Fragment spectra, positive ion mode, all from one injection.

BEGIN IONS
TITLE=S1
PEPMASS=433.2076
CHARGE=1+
81.0702 4
87.0442 4 C4H7O2+
93.0702 4 C7H9+
95.0857 4
111.0079 4 C5H3O3+
121.0649 6 C8H9O+
122.0682 5
129.0184 100 C5H5O4+
139.0027 9
157.0135 20 C6H5O5+
185.0811 45 C9H13O4+
196.1206 3
217.0348 5 C8H9O7+
242.1264 4
END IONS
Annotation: C20H33O10+; most likely C20H32O10 as [M+H]+. No structure assigned. Estimated probability 0.86. Retention time: 9.9 min.

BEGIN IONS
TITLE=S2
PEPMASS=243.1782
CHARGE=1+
77.0059 6 C2H5OS+ (loss of C12H22)
81.0701 10 C6H9+ (loss of C8H18OS)
83.0857 5 C6H11+ (loss of C8H16OS)
91.0213 2 C3H7OS+ (loss of C11H20)
95.0856 12 C7H11+ (loss of C7H16OS)
97.1013 8 C7H13+ (loss of C7H14OS)
105.0371 2 C4H9OS+ (loss of C10H18)
109.1013 12 C8H13+ (loss of C6H14OS)
111.1169 5 C8H15+ (loss of C6H12OS)
119.0527 3 C5H11OS+ (loss of C9H16)
123.1169 9 C9H15+ (loss of C5H12OS)
137.1326 5 C10H17+ (loss of C4H10OS)
193.1953 4 C14H25+ (loss of H2OS)
243.1779 100 precursor
END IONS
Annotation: C14H27OS+; most likely C14H26OS as [M+H]+. No structure assigned. Estimated probability 0.79. Retention time: 9.9 min.

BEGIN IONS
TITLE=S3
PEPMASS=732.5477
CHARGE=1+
97.0650 3
99.0806 6 C6H11O+
101.0962 5 C6H13O+
115.0755 20 C6H11O2+
117.0911 100 C6H13O2+
175.1332 44 C9H19O3+
233.1751 16 C12H25O4+
291.2173 4 C15H31O5+
END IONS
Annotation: Likely PPG (12), CC(O)COC(C)COC(C)COC(C)COC(C)COC(C)COC(C)COC(C)COC(C)COC(C)COC(C)COC(C)CO (C36H74O13, [M+NH4]+). Estimated probability 0.89. Retention time: 9.9 min.
Structure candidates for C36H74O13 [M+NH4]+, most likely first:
PPG (12), CC(O)COC(C)COC(C)COC(C)COC(C)COC(C)COC(C)COC(C)COC(C)COC(C)COC(C)COC(C)CO: 0.89
other: 0.11

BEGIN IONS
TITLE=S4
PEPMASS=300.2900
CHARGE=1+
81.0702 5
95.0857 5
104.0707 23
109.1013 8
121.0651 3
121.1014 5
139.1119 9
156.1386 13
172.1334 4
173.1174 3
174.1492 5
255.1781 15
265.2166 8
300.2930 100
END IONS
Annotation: Small ions: 174.1492 C9H20NO2+, 172.1334 C9H18NO2+, 156.1386 C9H18NO+, 104.0707 C4H10NO2+, 95.0857 C7H11+, 81.0702 C6H9+. Retention time: 10.0 min.

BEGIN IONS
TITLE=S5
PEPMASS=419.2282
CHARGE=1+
111.0078 4
115.0755 34 C6H11O2+
129.0184 100 C5H5O4+
139.0028 9
157.0134 16 C6H5O5+
185.0811 44 C9H13O4+
217.0347 3
402.2280 3
END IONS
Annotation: [M+H]+ of C20H34O9; a weak lead is CCCCOC(=O)COC(=O)CC(O)(CC(=O)OCCCC)C(=O)OCCCC or something close to it. Estimated probability 0.51. Retention time: 10.0 min.

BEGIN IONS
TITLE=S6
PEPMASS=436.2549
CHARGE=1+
111.0077 4
115.0755 37 C6H11O2+
127.1118 4
129.0183 100 C5H5O4+
139.0027 8
157.0134 21 C6H5O5+
185.0810 63 C9H13O4+
213.0759 3
217.0346 8 C8H9O7+
243.0867 5
259.1543 9 C13H23O5+ (loss of C7H15NO4)
273.0971 3
END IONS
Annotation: [M+NH4]+ of C20H34O9; a weak lead is CCCCOC(=O)COC(=O)CC(O)(CC(=O)OCCCC)C(=O)OCCCC or something close to it. Estimated probability 0.52. Retention time: 10.0 min.

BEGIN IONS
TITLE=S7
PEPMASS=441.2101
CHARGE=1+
81.0702 4 C6H9+
93.0700 2 C7H9+
95.0857 4 C7H11+
107.0858 3 C8H11+
109.1013 3 C8H13+
207.0636 4 C9H12NaO4+
281.1360 13 C13H22NaO5+ (loss of C7H12O4)
297.1310 4 C13H22NaO6+ (loss of C7H12O3)
309.1312 6 C14H22NaO6+ (loss of C6H12O3)
327.1414 3 C14H24NaO7+ (loss of C6H10O2)
369.1531 4 C16H26NaO8+ (loss of C4H8O)
370.2827 6
381.1891 24 C18H30NaO7+ (loss of C2H4O2)
441.2101 100 precursor
END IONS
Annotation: C20H34NaO9+; most likely C20H34O9 as [M+Na]+. No structure assigned. Estimated probability 0.89. Retention time: 10.0 min.

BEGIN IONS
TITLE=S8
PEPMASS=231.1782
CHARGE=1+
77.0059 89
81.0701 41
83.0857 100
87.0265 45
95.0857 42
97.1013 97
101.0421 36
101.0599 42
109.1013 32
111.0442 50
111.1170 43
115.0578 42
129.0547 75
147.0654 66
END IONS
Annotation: Candidate ion formulas, none certain: C13H27OS+ (66% of fragment height). Small ions: 111.1170 C8H15+, 97.1013 C7H13+, 83.0857 C6H11+. Retention time: 10.0 min.

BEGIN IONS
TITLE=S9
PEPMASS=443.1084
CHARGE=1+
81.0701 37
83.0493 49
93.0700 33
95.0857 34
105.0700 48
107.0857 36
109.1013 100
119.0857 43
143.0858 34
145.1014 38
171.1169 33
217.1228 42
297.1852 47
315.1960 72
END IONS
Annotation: Small ions: 171.1169 C13H15+, 145.1014 C11H13+, 143.0858 C11H11+, 119.0857 C9H11+, 109.1013 C8H13+, 107.0857 C8H11+, 105.0700 C8H9+, 95.0857 C7H11+, 93.0700 C7H9+, 83.0493 C5H7O+, 81.0701 C6H9+. Retention time: 10.0 min.

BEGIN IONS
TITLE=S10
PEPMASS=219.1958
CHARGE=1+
83.0858 15 C6H11+ (loss of C6H16O3)
89.0599 100
101.0963 22 C6H13O+ (loss of C6H14O2)
107.0705 17 C4H11O3+ (loss of C8H16)
119.0858 8
121.0651 8
131.0859 9
145.1015 13
159.1171 18
161.1328 19
173.1328 17
177.1276 11
201.1277 19
201.1641 23
END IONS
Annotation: [M+H]+ of C12H26O3; a weak lead is 1-[2-(2-butoxyethoxy)ethoxy]butane, CCCCOCCOCCOCCCC or something close to it. Likely class: Organooxygen compounds. Estimated probability 0.50. Retention time: 10.0 min.

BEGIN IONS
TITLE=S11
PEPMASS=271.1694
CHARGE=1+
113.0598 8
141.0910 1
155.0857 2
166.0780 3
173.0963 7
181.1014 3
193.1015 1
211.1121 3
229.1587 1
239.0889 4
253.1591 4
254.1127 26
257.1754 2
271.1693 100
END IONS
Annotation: Ion formula C18H23O2+; adduct and structure open. Retention time: 10.0 min.

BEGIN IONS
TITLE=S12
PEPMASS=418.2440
111.0443 11 C6H7O2+
129.0547 14 C6H9O3+
147.0654 10 C6H11O4+
189.1276 19 C13H17O+
201.1123 26 C10H17O4+
217.1226 36 C14H17O2+
221.1539 13 C14H21O2+ (loss of C6H15NO6)
249.1489 54
268.3003 12
277.1439 100
305.1388 10 C17H21O5+ (loss of C3H15NO3)
309.1703 15 C17H25O5+ (loss of C3H11NO3)
337.1649 15 C18H25O6+ (loss of C2H11NO2)
369.1911 35 C19H29O7+ (loss of CH7NO)
END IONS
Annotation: C20H36NO8+; most likely C20H32O8 as [M+NH4]+. No structure assigned. Estimated probability 0.95. Retention time: 10.0 min.

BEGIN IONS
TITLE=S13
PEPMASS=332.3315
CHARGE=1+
91.0543 11 C7H7+
95.0857 3
119.0857 100 C9H11+
136.1122 4 C9H14N+ (loss of C14H28)
139.0756 5
149.0600 3
167.0706 5
212.2375 14 C14H30N+ (loss of C9H12)
223.0641 3
332.3318 71 precursor
END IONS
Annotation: [M]+ of C23H42N; a weak lead is dodecyl-[(4-ethylphenyl)methyl]-dimethylazanium, CCCCCCCCCCCC[N+](C)(C)Cc1ccc(CC)cc1 or something close to it. Estimated probability 0.69. Retention time: 10.1 min.
Structure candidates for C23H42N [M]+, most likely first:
dodecyl-[(4-ethylphenyl)methyl]-dimethylazanium, CCCCCCCCCCCC[N+](C)(C)Cc1ccc(CC)cc1: 0.69
other: 0.31

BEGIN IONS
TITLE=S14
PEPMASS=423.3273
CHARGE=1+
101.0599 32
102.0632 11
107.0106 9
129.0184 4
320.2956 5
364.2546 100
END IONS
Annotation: Losses from the precursor: C3H9N to 364.2546. Small ions: 101.0599 C5H9O2+. Retention time: 10.1 min.

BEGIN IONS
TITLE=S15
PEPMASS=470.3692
85.1014 23 C6H13+
87.0443 3
89.0599 100 C4H9O2+
117.0912 7 C6H13O2+
127.1483 3
133.0861 54 C6H13O3+
177.1124 15 C8H17O4+
215.2009 10 C13H27O2+
259.2273 6
327.2019 9 C14H31O8+ (loss of C9H21N)
453.3430 15 C23H49O8+ (loss of NH3)
END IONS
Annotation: [M+NH4]+ of C23H48O8; best candidate, uncertain: CCCCCCCCCOCCOCCOCCOCCOCCOCCOCCO. Estimated probability 0.62. Retention time: 10.1 min.
Structure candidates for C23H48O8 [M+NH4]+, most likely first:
CCCCCCCCCOCCOCCOCCOCCOCCOCCOCCO: 0.62
other: 0.38

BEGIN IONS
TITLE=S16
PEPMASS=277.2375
83.0858 3
85.1014 22 C6H13+ (*CCCCCC)
89.0599 100
107.0704 5 C4H11O3+ (*OCCOCCO)
133.0862 20
137.0599 8
151.0968 29 C6H15O4+ (*OCCOCCOCCO)
175.0580 5
189.0737 10
203.0892 8
217.1048 5
END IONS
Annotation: Likely 2-[2-(2-nonoxyethoxy)ethoxy]ethanol, CCCCCCCCCOCCOCCOCCO (C15H32O4, [M+H]+). Estimated probability 0.71. Retention time: 10.1 min.
Structure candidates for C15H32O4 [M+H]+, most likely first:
2-[2-(2-nonoxyethoxy)ethoxy]ethanol, CCCCCCCCCOCCOCCOCCO: 0.71
2-[2-[2-(2-methyloctoxy)ethoxy]ethoxy]ethanol, CCCCCCC(C)COCCOCCOCCO: 0.03
other: 0.26

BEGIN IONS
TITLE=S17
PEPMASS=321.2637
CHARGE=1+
81.0701 9 C6H9+
85.1014 19 C6H13+
89.0599 100
95.0856 10 C7H11+
107.0856 8 C8H11+
109.1014 8 C8H13+
121.1013 7 C9H13+
133.0861 37
133.1010 7 C10H13+ (loss of C7H24O5)
195.1230 21 C8H19O5+ (loss of C9H18)
219.1382 14
261.2335 16
289.2281 35
303.2328 8
END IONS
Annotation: [M+H]+ of C17H36O5; a weak lead is 2-[2-[2-(2-nonoxyethoxy)ethoxy]ethoxy]ethanol, CCCCCCCCCOCCOCCOCCOCCO or something close to it. Estimated probability 0.50. Retention time: 10.1 min.
Structure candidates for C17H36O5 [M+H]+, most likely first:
2-[2-[2-(2-nonoxyethoxy)ethoxy]ethoxy]ethanol, CCCCCCCCCOCCOCCOCCOCCO: 0.19
other: 0.81

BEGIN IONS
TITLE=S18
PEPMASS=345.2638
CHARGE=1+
81.0701 42 C6H9+
85.1013 62 C6H13+
93.0700 38 C7H9+
95.0856 69 C7H11+
113.0961 76 C7H13O+
121.1012 79 C9H13+
139.1118 71 C9H15O+
147.1169 34 C11H15+ (loss of C8H22O5)
149.0962 32 C10H13O+ (loss of C9H24O4)
165.1275 42 C11H17O+ (loss of C8H20O4)
217.1436 29 C11H21O4+ (loss of C8H16O)
277.2165 100 C18H29O2+ (loss of CH8O3)
295.2270 35 C18H31O3+ (loss of CH6O2)
309.2427 62 C19H33O3+ (loss of 2 H2O)
END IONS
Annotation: Tentatively the lipid FA 18:1;O3 methyl ester (C19H36O5, [M+H]+). Estimated probability 0.54. Retention time: 10.1 min.

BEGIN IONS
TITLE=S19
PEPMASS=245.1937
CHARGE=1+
77.0059 7 C2H5OS+ (loss of C12H24)
83.0858 16 C6H11+ (loss of C8H18OS)
85.1014 4 C6H13+ (loss of C8H16OS)
91.0213 5 C3H7OS+ (loss of C11H22)
97.1013 8 C7H13+ (loss of C7H16OS)
105.0371 6 C4H9OS+ (loss of C10H20)
111.1170 4 C8H15+ (loss of C6H14OS)
119.0528 5 C5H11OS+ (loss of C9H18)
157.1016 8
159.1382 16
171.1382 18
185.1327 4
227.1434 7
245.1936 100 precursor
END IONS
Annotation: C14H29OS+; most likely C14H28OS as [M+H]+. No structure assigned. This scan alone may not settle the call. Estimated probability 0.84. Retention time: 10.2 min.

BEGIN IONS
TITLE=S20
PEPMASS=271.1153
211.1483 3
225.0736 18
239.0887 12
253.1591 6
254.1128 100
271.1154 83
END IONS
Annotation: Candidate ion formulas, none certain: C17H19OS+ (81% of fragment height). Assuming C17H19OS+: fragments: 239.0887 C16H15S+, 225.0736 C15H13S+. Losses from the precursor: CH4O to 239.0887, C2H6O to 225.0736. Retention time: 10.2 min.

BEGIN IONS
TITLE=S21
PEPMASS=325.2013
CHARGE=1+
111.0442 5 C6H7O2+
115.0391 3
153.0548 8 C8H9O3+ (loss of C10H20O2)
181.0497 5 C9H9O4+ (loss of C9H20O)
191.1069 5 C12H15O2+ (loss of C6H14O3)
209.1174 100 C12H17O3+ (loss of C6H12O2)
237.1124 92 C13H17O4+ (loss of C5H12O)
269.1386 20 C14H21O5+ (loss of C4H8)
276.1678 3
293.1758 8 C17H25O4+ (loss of CH4O)
325.2036 3 precursor
END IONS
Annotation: C18H29O5+; most likely C18H28O5 as [M+H]+. No structure assigned. Estimated probability 0.84. Retention time: 10.2 min.

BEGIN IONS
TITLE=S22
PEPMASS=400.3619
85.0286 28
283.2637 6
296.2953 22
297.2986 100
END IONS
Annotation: Tentative composition C23H47N2O3+. The selected precursor is its M+1 isotope peak. Retention time: 10.2 min.

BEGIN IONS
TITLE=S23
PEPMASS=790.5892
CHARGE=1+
87.0443 4
97.0649 4 C6H9O+
99.0806 8 C6H11O+
101.0963 5 C6H13O+
115.0755 23 C6H11O2+
117.0912 100 C6H13O2+
157.1224 3
175.1332 43 C9H19O3+
233.1751 17 C12H25O4+
291.2169 4
END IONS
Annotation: Likely CC(O)COC(C)COC(C)COC(C)COC(C)COC(C)COC(C)COC(C)COC(C)COC(C)COC(C)COC(C)COC(C)CO (C39H80O14, [M+NH4]+). Estimated probability 0.76. Retention time: 10.2 min.
Structure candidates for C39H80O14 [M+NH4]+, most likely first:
CC(O)COC(C)COC(C)COC(C)COC(C)COC(C)COC(C)COC(C)COC(C)COC(C)COC(C)COC(C)COC(C)CO: 0.76
other: 0.24

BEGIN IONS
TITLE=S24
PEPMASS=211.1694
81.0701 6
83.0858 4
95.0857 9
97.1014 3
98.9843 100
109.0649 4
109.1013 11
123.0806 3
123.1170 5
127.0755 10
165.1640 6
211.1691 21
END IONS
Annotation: C13H23O2+; most likely C13H22O2 as [M+H]+. No structure assigned. Some main peaks are unassigned, so the spectrum may be mixed. Retention time: 10.3 min.

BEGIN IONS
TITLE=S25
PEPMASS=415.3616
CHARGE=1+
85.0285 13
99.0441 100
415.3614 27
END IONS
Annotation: Probably CAR 17:0, C24H48NO4, as [M]+. The selected precursor is its M+1 isotope peak. Estimated probability 0.78. Retention time: 10.3 min.

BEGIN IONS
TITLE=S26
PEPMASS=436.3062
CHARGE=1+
81.0702 16 C6H9+
95.0857 15 C7H11+
105.0700 21 C8H9+
109.1013 26 C8H13+
115.0755 60 C6H11O2+
129.0184 25 C5H5O4+
133.1013 13 C10H13+
145.1013 19 C11H13+
177.0913 17 C11H13O2+
185.0811 17 C9H13O4+
243.1383 61
257.1541 20
299.2010 100
359.2224 36 C22H31O4+ (loss of C3H11NO)
END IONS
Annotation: C25H42NO5+; most likely C25H38O5 as [M+NH4]+. No structure assigned. Estimated probability 0.93. Retention time: 10.3 min.

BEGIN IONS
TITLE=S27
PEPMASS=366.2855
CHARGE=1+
107.0856 8 C8H11+
109.1013 11 C8H13+
119.0857 9 C9H11+
147.0806 10 C10H11O+
149.1327 9 C11H17+
161.1327 27 C12H17+
185.1327 9 C14H17+ (loss of C4H23NO6)
193.1589 13 C13H21O+ (loss of C5H19NO5)
203.1434 24
221.1539 78
238.1805 21
253.1801 100 C15H25O3+ (loss of C3H15NO3)
270.2068 8 C15H28NO3+ (loss of C3H12O3)
303.2323 17
END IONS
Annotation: Tentative composition C18H40NO6+. This scan alone may not settle the call. Estimated probability 0.72. Retention time: 10.3 min.

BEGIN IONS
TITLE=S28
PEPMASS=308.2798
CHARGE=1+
85.1014 21 C6H13+
89.0599 84
103.0755 5 C5H11O2+
107.0704 5 C4H11O3+
117.0547 5 C5H9O3+ (loss of C11H29NO)
133.0861 18
151.0967 100 C6H15O4+ (loss of C10H23N)
215.2009 4 C13H27O2+ (loss of C3H11NO2)
291.2537 13 C16H35O4+ (loss of NH3)
END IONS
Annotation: [M+NH4]+ of C16H34O4; a weak lead is 2-[2-(2-decoxyethoxy)ethoxy]ethanol, CCCCCCCCCCOCCOCCOCCO or something close to it. Estimated probability 0.56. Retention time: 10.4 min.
Structure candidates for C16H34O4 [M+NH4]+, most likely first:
2-[2-(2-decoxyethoxy)ethoxy]ethanol, CCCCCCCCCCOCCOCCOCCO: 0.56
2-[2-[2-(8-methylnonoxy)ethoxy]ethoxy]ethanol, CC(C)CCCCCCCOCCOCCOCCO: 0.11
other: 0.33

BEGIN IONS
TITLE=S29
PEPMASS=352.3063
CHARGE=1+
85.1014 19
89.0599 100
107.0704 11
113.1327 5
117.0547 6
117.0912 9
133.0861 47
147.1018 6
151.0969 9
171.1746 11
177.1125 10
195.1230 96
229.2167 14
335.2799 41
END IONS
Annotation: Losses from the precursor: NH3 to 335.2799. Small ions: 151.0969 C6H15O4+, 147.1018 C7H15O3+, 133.0861 C6H13O3+, 117.0912 C6H13O2+, 117.0547 C5H9O3+, 113.1327 C8H17+, 107.0704 C4H11O3+, 89.0599 C4H9O2+, 85.1014 C6H13+. Possible markers: 133.0861 (polyethylene glycol unit), 89.0599 (polyethylene glycol unit). Retention time: 10.4 min.

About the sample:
Source given for the study: environmental samples
MS platform: Q Exactive
Study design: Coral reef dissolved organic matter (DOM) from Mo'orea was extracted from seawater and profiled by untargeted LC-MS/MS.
Setting: coral reef, Mo'orea
Method: Q Exactive LC-MS/MS, PPL extract
Material: seawater DOM (PPL extract)
Title: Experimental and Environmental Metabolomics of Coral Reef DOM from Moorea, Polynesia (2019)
